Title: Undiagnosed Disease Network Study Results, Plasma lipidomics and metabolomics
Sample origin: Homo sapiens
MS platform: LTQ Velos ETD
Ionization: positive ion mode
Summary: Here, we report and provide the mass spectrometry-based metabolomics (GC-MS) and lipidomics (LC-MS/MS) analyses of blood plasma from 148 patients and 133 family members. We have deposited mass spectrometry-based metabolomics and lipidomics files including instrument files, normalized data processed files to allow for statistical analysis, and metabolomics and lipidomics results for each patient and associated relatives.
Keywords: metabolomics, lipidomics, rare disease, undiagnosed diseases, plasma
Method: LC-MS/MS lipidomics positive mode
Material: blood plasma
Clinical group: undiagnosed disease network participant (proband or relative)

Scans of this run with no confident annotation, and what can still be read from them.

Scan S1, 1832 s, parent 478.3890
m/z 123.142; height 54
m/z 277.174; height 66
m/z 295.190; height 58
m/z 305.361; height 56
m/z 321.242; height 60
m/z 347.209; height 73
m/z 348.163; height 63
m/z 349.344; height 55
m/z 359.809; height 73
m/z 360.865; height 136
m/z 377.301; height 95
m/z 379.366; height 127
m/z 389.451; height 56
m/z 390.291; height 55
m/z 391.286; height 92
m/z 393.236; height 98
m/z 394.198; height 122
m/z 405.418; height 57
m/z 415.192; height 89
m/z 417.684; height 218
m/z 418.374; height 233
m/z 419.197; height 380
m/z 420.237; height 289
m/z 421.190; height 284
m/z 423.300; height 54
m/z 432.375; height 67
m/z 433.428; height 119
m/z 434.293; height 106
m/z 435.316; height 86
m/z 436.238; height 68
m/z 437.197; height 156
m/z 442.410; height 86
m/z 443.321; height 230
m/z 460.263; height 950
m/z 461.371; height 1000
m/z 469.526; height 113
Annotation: Best ion formula, uncertain: C29H52NO4+.

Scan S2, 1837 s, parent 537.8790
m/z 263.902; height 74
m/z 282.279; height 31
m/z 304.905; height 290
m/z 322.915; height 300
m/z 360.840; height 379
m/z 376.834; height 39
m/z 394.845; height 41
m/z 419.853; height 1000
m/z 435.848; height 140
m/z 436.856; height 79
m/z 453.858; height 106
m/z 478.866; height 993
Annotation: Likely inorganic or metal-containing ion. Estimated probability 0.80.

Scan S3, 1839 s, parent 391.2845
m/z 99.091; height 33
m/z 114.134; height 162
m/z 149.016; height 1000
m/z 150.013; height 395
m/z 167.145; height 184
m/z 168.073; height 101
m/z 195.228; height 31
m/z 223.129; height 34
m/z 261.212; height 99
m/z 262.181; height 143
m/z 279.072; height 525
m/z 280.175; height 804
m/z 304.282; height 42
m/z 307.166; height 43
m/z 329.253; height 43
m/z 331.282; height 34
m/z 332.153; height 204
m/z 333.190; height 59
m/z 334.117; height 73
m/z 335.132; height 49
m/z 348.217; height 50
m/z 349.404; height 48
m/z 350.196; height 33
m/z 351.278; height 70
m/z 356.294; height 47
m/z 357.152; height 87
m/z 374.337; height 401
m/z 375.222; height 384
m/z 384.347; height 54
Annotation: Best ion formula, uncertain: C24H39O4+. This scan alone may not settle the call. Much of the strong signal is not assigned to this ion.

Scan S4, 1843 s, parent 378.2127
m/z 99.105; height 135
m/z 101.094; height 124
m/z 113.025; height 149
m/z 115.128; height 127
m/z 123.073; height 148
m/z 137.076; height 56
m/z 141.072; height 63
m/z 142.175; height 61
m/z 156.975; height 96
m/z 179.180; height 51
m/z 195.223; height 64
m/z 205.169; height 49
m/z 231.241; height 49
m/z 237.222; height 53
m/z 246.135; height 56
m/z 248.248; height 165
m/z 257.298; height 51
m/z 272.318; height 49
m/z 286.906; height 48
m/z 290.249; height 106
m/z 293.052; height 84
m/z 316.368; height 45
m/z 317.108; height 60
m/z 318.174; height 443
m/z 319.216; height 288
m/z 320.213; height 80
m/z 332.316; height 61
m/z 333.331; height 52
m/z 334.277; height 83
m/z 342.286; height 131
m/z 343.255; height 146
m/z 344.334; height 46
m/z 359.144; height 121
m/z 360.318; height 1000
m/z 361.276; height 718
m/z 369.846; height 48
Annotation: Best ion formula, uncertain: C17H32NO8+. This scan alone may not settle the call.

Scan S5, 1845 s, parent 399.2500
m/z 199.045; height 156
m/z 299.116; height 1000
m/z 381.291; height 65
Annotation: The ion is C18H40O7P+. This scan alone may not settle the call. Much of the strong signal is not assigned to this ion.

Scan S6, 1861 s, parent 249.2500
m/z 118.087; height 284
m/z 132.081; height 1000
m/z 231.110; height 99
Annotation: Not annotated.

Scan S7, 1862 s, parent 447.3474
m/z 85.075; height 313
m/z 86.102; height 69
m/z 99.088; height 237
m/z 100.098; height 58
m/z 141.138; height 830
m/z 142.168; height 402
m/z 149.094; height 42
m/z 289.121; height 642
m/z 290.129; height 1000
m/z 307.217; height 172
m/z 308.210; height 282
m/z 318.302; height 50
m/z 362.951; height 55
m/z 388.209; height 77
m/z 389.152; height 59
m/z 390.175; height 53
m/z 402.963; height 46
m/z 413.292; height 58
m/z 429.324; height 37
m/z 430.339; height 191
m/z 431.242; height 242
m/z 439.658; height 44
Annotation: Best ion formula, uncertain: C28H47O4+. This scan alone may not settle the call. Much of the strong signal is not assigned to this ion.

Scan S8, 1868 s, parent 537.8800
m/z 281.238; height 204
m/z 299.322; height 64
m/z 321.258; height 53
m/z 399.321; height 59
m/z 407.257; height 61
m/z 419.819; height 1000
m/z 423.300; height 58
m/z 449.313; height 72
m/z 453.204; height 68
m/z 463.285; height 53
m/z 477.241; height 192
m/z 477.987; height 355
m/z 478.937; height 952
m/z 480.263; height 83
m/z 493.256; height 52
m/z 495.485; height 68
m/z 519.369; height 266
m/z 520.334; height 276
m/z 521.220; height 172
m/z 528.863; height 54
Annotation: Likely inorganic or metal-containing ion. This scan alone may not settle the call. Estimated probability 0.78.

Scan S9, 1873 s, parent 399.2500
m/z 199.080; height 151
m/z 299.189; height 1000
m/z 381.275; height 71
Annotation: The ion is C18H40O7P+. This scan alone may not settle the call. Much of the strong signal is not assigned to this ion.

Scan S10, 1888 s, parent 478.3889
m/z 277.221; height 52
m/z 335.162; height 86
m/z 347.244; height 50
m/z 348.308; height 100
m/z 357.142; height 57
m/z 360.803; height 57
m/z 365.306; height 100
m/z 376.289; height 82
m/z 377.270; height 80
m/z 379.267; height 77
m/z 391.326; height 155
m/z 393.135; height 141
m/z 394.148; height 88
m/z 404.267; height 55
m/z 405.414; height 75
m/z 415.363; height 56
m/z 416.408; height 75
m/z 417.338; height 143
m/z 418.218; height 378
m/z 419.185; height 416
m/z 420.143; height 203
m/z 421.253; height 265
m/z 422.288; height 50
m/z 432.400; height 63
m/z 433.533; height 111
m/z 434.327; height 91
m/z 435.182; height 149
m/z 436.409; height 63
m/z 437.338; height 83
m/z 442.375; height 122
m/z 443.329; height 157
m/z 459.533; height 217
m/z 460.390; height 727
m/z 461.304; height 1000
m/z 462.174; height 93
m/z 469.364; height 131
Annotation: Best ion formula, uncertain: C29H52NO4+. This scan alone may not settle the call.

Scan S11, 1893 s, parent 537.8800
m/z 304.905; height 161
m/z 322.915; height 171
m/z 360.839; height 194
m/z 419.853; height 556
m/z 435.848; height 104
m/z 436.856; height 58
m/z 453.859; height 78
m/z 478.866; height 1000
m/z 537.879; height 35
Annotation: Likely inorganic or metal-containing ion. Estimated probability 0.80.

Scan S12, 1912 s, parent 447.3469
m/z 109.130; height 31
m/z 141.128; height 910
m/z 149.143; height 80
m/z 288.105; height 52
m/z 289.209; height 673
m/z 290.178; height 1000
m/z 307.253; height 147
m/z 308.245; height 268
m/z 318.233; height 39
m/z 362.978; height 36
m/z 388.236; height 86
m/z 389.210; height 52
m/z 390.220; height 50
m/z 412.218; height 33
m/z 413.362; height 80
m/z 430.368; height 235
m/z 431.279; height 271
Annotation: Best ion formula, uncertain: C28H47O4+. Much of the strong signal is not assigned to this ion.

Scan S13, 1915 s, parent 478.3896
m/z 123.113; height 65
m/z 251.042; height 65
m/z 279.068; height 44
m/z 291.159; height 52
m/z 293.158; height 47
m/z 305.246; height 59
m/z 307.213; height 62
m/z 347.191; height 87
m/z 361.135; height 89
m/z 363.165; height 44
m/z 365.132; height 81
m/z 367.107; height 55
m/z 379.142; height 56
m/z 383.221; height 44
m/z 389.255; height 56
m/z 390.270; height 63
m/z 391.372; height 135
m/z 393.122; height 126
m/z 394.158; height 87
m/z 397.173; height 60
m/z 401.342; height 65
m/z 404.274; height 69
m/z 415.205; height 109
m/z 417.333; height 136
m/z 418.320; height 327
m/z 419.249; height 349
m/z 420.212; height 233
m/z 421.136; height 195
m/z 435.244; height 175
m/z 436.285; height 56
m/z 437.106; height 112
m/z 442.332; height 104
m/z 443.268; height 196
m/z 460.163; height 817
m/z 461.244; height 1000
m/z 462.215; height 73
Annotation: Best ion formula, uncertain: C29H52NO4+.

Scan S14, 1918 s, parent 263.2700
m/z 104.992; height 73
m/z 132.138; height 1000; ion C7H18NO+
Annotation: Best ion formula, uncertain: C14H35N2O2+. Estimated probability 0.74.

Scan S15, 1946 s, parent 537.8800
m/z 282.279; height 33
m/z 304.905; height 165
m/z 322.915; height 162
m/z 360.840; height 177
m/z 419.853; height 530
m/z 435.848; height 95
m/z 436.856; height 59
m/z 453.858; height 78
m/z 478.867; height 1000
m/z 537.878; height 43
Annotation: Likely inorganic or metal-containing ion. Estimated probability 0.80.

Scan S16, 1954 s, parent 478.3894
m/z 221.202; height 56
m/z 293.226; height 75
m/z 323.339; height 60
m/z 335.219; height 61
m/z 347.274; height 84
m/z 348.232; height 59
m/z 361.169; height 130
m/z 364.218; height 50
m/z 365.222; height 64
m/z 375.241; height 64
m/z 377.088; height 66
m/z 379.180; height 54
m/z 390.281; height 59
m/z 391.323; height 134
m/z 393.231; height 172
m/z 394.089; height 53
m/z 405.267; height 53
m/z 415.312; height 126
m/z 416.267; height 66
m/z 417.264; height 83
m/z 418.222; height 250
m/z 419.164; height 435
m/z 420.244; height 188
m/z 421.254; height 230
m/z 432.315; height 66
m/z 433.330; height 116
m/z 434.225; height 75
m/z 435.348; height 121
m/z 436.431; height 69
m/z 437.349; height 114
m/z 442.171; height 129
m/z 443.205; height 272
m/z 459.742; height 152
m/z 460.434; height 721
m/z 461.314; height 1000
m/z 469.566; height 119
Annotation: Best ion formula, uncertain: C29H52NO4+.
